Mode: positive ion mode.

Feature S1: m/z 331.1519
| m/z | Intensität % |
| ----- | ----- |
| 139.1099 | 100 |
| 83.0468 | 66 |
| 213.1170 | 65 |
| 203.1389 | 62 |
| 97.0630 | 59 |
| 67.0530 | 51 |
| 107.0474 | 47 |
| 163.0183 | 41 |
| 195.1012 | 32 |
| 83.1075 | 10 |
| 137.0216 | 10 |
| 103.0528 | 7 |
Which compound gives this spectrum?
Ion formula probably C17H24NaO5+. tR 7.4 min.
Assigned peaks: m/z 195.1012 C11H15O3+ | m/z 139.1099 C7H16NaO+ | m/z 137.0216 C5H6NaO3+ | m/z 107.0474 C5H8NaO+ | m/z 97.0630 C4H10NaO+ | m/z 83.0468 C3H8NaO+

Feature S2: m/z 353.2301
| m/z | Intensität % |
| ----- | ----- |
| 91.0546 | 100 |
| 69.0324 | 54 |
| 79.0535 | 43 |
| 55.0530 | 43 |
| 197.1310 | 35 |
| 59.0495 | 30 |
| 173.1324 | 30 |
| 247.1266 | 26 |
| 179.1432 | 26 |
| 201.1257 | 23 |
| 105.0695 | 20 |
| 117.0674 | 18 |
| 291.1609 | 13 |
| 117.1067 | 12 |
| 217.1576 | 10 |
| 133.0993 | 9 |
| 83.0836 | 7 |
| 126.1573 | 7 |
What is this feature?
Small ions: 173.1324 C13H17+, 105.0695 C8H9+, 91.0546 C7H7+, 59.0495 C3H7O+. Commonly read as 91.0546 (benzyl or tropylium), though other structures fit. No confident formula. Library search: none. tR 7.1 min.

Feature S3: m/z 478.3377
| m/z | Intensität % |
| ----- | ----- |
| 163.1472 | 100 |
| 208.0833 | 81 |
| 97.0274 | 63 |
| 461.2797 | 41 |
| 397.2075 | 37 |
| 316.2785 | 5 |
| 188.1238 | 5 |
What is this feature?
Ion formula probably C24H48NO8+. This ion alone may not settle the call. tR 7.4 min.
Assigned peaks: m/z 163.1472 C12H19+ | m/z 97.0274 C5H5O2+

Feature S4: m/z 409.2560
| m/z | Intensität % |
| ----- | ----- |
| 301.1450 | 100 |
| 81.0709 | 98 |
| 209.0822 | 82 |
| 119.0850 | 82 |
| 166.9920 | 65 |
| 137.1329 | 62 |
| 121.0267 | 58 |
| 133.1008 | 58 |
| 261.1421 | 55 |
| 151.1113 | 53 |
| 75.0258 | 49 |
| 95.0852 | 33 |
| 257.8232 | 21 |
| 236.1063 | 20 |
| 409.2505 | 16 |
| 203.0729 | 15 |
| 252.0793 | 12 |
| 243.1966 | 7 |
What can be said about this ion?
Small ions: 151.1113 C10H15O+, 137.1329 C10H17+, 133.1008 C10H13+, 119.0850 C9H11+, 95.0852 C7H11+. No confident formula. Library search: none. tR 7.4 min.

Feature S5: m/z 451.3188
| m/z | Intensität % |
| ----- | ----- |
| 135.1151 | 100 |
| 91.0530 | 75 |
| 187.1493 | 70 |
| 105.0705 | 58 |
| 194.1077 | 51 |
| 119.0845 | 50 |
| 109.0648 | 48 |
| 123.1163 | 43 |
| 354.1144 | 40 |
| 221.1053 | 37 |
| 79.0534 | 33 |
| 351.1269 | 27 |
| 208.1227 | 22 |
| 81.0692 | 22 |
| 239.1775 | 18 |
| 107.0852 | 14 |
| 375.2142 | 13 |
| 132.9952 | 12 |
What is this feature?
Ion formula probably C28H44NaO3+. tR 7.3 min.
Possible structures for C28H44O3 [M+Na]+ (probability): Ergosterol peroxide, CC(C)C(C)C=CC(C)C1CCC2C1(C)CCC1C23C=CC2(CC(O)CCC12C)OO3 (25%) | 5beta,6beta-epoxy-ergosta-8(14),22-diene-3beta,7beta-diol, CC(C)C(C)C=CC(C)C1CCC2=C3C(O)C4OC45CC(O)CCC5(C)C3CCC21C (3%) | none of these (72%)
Assigned peaks: m/z 123.1163 C9H15+ | m/z 119.0845 C9H11+ | m/z 109.0648 C7H9O+ | m/z 107.0852 C8H11+ | m/z 105.0705 C8H9+ | m/z 81.0692 C6H9+ | m/z 79.0534 C6H7+

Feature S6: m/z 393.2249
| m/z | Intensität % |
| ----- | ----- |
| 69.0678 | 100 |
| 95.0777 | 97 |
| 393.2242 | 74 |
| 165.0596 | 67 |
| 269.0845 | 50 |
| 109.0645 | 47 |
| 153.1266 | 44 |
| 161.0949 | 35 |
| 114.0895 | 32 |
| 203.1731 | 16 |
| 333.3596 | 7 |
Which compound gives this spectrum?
Ion formula probably C20H34NaO6+. A better scan would help confirm this. Some main peaks are unassigned, so the spectrum may be mixed. tR 7.5 min.

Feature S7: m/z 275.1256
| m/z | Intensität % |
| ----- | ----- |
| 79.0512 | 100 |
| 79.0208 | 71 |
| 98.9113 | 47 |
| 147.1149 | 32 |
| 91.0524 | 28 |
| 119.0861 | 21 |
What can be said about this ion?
Ion formula probably C14H20NaO4+. tR 7.4 min.
Possible structures for C14H20O4 [M+Na]+ (probability): 5,7-dimethyladamantane-1,3-dicarboxylic acid, CC12CC3(C)CC(C(=O)O)(C1)CC(C(=O)O)(C2)C3 (14%) | none of these (86%)
Assigned peaks: m/z 119.0861 C9H11+

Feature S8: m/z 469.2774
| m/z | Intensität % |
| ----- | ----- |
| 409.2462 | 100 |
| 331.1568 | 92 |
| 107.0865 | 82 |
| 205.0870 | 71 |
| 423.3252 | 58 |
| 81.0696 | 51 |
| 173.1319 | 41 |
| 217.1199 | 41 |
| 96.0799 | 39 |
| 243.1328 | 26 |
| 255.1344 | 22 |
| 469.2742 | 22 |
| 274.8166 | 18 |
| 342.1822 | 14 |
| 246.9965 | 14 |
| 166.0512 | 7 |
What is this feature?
Small ions: 173.1319 C13H17+, 81.0696 C6H9+. No confident formula. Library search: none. tR 7.0 min.

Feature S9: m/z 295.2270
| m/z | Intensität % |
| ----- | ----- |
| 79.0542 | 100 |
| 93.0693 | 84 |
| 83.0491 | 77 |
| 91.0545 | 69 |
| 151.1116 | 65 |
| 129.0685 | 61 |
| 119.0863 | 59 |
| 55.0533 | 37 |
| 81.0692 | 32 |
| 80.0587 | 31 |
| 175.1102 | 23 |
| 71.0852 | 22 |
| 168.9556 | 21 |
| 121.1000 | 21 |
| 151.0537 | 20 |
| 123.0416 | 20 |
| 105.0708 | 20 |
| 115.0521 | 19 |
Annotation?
C18H31O3+; most likely C18H30O3 as [M+H]+. No structure assigned. tR 7.6 min.
Assigned peaks: m/z 151.1116 C10H15O+ | m/z 119.0863 C9H11+ | m/z 93.0693 C7H9+ | m/z 91.0545 C7H7+ | m/z 83.0491 C5H7O+ | m/z 81.0692 C6H9+ | m/z 79.0542 C6H7+ | m/z 71.0852 C5H11+ | m/z 55.0533 C4H7+

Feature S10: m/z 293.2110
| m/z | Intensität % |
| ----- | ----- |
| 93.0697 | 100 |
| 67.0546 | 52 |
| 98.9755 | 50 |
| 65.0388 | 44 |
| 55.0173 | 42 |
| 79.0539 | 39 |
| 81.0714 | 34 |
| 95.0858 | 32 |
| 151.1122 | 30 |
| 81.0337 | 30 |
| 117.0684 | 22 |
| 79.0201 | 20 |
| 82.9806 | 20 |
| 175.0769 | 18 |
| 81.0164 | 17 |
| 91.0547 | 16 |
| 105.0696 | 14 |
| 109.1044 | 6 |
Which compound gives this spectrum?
C18H29O3+; most likely C18H28O3 as [M+H]+. No structure assigned. tR 7.2 min.
Possible structures for C18H28O3 [M+H]+ (probability): etherolenic acid, CCC=CC=COC=CC=CCCCCCCCC(=O)O (4%) | colnelenic acid, CCC=CCC=CC=COC=CCCCCCCC(=O)O (4%) | none of these (92%)
Assigned peaks: m/z 151.1122 C10H15O+ | m/z 105.0696 C8H9+ | m/z 95.0858 C7H11+ | m/z 93.0697 C7H9+ | m/z 91.0547 C7H7+ | m/z 81.0337 C5H5O+ | m/z 79.0539 C6H7+ | m/z 67.0546 C5H7+ | m/z 65.0388 C5H5+ | m/z 55.0173 C3H3O+

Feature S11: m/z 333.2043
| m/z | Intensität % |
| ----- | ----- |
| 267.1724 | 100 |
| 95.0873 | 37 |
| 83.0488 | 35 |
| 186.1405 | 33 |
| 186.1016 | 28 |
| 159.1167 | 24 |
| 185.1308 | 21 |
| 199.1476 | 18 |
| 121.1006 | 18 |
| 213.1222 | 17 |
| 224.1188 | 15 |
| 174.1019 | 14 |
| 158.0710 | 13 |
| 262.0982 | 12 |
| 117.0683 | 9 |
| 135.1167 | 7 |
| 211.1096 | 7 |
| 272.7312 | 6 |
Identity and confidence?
Small ions: 174.1019 C10H12N3+, 159.1167 C12H15+, 158.0710 C9H8N3+, 135.1167 C10H15+, 121.1006 C9H13+, 83.0488 C5H7O+. No confident formula. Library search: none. tR 7.2 min.

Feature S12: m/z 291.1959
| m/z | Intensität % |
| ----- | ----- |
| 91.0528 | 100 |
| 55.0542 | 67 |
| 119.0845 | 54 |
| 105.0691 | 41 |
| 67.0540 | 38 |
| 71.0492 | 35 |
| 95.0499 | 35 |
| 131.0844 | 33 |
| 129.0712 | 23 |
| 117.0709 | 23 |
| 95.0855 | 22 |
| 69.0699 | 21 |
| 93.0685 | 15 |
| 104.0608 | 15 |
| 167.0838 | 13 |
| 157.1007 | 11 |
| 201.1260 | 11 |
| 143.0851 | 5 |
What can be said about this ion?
The ion is C18H27O3+. tR 7.3 min.
Assigned peaks: m/z 157.1007 C12H13+ | m/z 143.0851 C11H11+ | m/z 131.0844 C10H11+ | m/z 119.0845 C9H11+ | m/z 105.0691 C8H9+ | m/z 95.0855 C7H11+ | m/z 95.0499 C6H7O+ | m/z 71.0492 C4H7O+ | m/z 69.0699 C5H9+ | m/z 67.0540 C5H7+ | m/z 55.0542 C4H7+

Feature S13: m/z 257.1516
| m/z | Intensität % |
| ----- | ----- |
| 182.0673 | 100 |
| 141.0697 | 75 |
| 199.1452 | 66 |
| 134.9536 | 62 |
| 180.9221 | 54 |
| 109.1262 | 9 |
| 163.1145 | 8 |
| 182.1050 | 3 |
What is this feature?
The ion is C15H22NaO2+. This ion alone may not settle the call. Some main peaks are unassigned, so the spectrum may be mixed. tR 7.1 min.

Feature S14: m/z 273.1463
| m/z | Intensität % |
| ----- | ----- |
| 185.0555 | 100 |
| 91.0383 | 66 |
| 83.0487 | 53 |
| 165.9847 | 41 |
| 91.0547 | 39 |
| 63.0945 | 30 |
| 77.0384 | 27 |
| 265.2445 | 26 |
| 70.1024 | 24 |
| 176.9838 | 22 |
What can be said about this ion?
C15H22NaO3+; most likely C15H22O3 as [M+Na]+. No structure assigned. tR 7.6 min.

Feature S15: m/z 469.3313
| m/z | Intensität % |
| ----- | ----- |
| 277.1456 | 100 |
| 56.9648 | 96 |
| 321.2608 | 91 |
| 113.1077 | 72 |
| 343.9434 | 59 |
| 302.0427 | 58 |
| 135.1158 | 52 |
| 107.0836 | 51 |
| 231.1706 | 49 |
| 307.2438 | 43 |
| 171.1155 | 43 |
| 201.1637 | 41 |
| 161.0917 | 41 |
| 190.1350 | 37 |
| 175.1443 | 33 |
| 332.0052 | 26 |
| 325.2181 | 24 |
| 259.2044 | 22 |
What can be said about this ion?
Ion formula probably C30H45O4+. Some main peaks are unassigned, so the spectrum may be mixed. tR 7.2 min.

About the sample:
Species: Austrobuxus carunculatus
Preparation in this study: Fruit extracted with ethyl acetate; Agilent 6540 Q-TOF LC-MS/MS, DDA, positive ionisation.
Material: fruit
Method: Agilent 6540 Q-TOF, DDA, positive mode
Extract: ethyl acetate
Title: Austrobuxus carunculatus submission
Tags: Plant, Austrobuxus, Natural Product, Picrodendraceae
Accession: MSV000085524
